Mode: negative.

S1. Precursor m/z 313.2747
[59.0138,19%] (C2H3O2-)
[70.0297,7%]
[87.0087,8%] (C3H3O3-)
[91.0225,4%]
[111.0460,3%] (C6H7O2-)
[169.8748,4%]
[225.2221,6%] (C15H29O- loss of C4H8O2)
[286.2724,3%]
[313.2757,100%] (precursor)
-> Tentative composition C19H37O3-. This scan alone may not settle the call. (p = 0.83) The spectrum may be mixed. Retention time: 194 s. CE 30.

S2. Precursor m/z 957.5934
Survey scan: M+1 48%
[123.9496,2%]
[214.0493,3%]
[281.2486,100%] (C18H33O2-)
[282.2527,7%]
[478.2935,28%] (C23H45NO7P-)
[479.3015,3%]
-> Tentative composition C46H91N2O14P2-. Class: Glycerophospholipids. (p = 0.83). Retention time: 194 s. CE 30.

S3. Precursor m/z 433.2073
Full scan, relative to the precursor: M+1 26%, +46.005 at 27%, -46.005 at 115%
[59.0138,100%] (C2H3O2-)
[60.9014,20%]
[71.0932,19%]
[87.0084,27%] (C3H3O3-)
[97.0656,25%] (C6H9O-)
[138.8204,20%]
[183.9681,20%]
[261.7483,20%]
-> Composition C20H33O10-; not identified further. This scan alone may not settle the call. (p = 0.95). Retention time: 194 s. CE 30.

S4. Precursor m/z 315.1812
[57.0345,14%] (C3H5O-)
[59.0139,100%] (C2H3O2-)
[70.0299,50%]
[73.0294,19%] (C3H5O2-)
[87.0087,27%] (C3H3O3-)
[101.9910,15%]
[111.9736,13%]
[127.0169,13%]
[267.2504,21%]
[297.2428,25%]
[304.0153,14%]
[315.1830,23%] (precursor)
-> Tentative composition C16H27O6-. (p = 0.62) The spectrum may be mixed. Retention time: 194 s. CE 30.

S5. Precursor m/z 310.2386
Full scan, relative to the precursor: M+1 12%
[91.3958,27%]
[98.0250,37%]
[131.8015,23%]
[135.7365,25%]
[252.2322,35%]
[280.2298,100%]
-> Composition C18H32NO3-; not identified further. This scan alone may not settle the call. Retention time: 194 s. CE 30.

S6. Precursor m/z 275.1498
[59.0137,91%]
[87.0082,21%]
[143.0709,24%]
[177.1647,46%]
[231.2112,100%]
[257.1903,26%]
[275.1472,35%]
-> Composition C13H23O6-; not identified further. This scan alone may not settle the call. The spectrum may be mixed. Retention time: 195 s. CE 30.

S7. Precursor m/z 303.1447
[50.9666,14%]
[59.0137,100%] (C2H3O2-)
[87.0090,37%] (C3H3O3-)
[168.1462,16%]
[185.0823,20%] (C9H13O4-)
[224.2590,20%]
[225.2389,15%]
[267.0888,15%]
-> Tentative composition C14H23O7-. (p = 0.62) The spectrum may be mixed. Retention time: 195 s. CE 30.

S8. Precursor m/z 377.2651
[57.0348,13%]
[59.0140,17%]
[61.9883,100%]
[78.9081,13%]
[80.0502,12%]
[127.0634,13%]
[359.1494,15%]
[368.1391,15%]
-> Ranked ion formulas (unconfirmed): C18H37N2O6- 0.78. Assuming C18H37N2O6-: peaks explained: 80.0502 C5H6N-, 59.0140 C2H3O2-, 57.0348 C3H5O-. The spectrum may be mixed. Retention time: 195 s. CE 30.

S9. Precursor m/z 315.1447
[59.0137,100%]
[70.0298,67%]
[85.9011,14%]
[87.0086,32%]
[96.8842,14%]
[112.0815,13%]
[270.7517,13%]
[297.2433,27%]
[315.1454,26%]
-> Tentative composition C15H23O7-. This scan alone may not settle the call. The spectrum may be mixed. Retention time: 196 s. CE 30.

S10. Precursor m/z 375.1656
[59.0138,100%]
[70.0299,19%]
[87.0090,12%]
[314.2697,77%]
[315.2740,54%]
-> Composition C17H27O9-; not identified further. This scan alone may not settle the call. Much of the strong signal is not assigned to this ion. The spectrum may be mixed. Retention time: 196 s. CE 30.

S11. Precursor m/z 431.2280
[57.0345,29%] (C3H5O-)
[59.0139,100%] (C2H3O2-)
[87.0084,29%] (C3H3O3-)
[88.9030,23%]
[97.0659,28%] (C6H9O-)
[134.9557,24%]
[135.9499,22%]
[157.0252,24%]
[233.9707,25%]
[321.7577,23%]
-> Composition C21H35O9-; not identified further. This scan alone may not settle the call. (p = 0.96) The spectrum may be mixed. Retention time: 196 s. CE 30.

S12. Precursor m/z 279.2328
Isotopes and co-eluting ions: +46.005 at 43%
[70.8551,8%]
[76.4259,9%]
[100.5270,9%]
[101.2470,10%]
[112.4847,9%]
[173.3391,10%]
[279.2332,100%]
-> Composition C18H31O2-; not identified further. This scan alone may not settle the call. Retention time: 196 s. CE 30.

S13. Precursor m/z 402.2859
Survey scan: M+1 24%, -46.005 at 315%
[59.0138,100%] (C2H3O2-)
[86.0250,21%] (C3H4NO2-)
[280.2279,73%] (C17H30NO2-)
[300.8159,15%]
[310.2383,22%] (C18H32NO3- loss of C3H8O3)
-> Composition C21H40NO6-; not identified further. This scan alone may not settle the call. (p = 0.92). Retention time: 196 s. CE 30.

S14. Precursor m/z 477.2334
[59.0138,5%] (C2H3O2-)
[65.0238,1%]
[73.0296,2%]
[86.9774,1%]
[87.0086,1%]
[97.0660,2%]
[113.0613,3%]
[114.1254,1%]
[214.0497,3%]
[281.2088,4%]
[281.2190,2%]
[281.2486,100%] (C18H33O2-)
-> Tentative composition C22H37O11-. The call may need more than this one scan. (p = 0.71) The spectrum may be mixed. Retention time: 196 s. CE 30.

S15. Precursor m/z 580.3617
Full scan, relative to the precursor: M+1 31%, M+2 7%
[168.0430,1%]
[224.0693,10%] (C7H15NO5P-)
[242.0799,3%]
[281.2487,100%] (C18H33O2-)
[282.2520,5%]
[506.3253,49%] (C25H49NO7P- loss of C3H6O2)
[507.3284,4%]
-> Tentatively the lipid LPC 18:1 (C26H52NO7P, [M+CH3COO]-). (p = 0.58). Retention time: 197 s. CE 30.

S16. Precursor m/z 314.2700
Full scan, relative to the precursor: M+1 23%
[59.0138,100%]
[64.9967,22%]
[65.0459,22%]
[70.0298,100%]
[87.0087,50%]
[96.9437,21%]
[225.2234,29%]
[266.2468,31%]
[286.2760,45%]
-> Mass differences fit CO to 286.2760. Ranked ion formulas (unconfirmed): C18H36NO3- 0.61. The first would be C18H37NO3 as [M-H]-. Assuming C18H36NO3-: assigned ions: 286.2760 C17H36NO2-, 87.0087 C3H3O3-, 70.0298 C3H4NO-, 59.0138 C2H3O2-. Retention time: 197 s. CE 30.

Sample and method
Species: Caenorhabditis elegans
MS platform: Thermo Orbitrap ID-X Tribrid
Genotype: wild type
Time: day 1 adult
Method: negative mode lipidomics, C18
Medium: NGM plates with OP50, 51 mM NaCl
Material: whole worms (day 1 adults)
Run details: sample source: C.Elegans tissue
Study: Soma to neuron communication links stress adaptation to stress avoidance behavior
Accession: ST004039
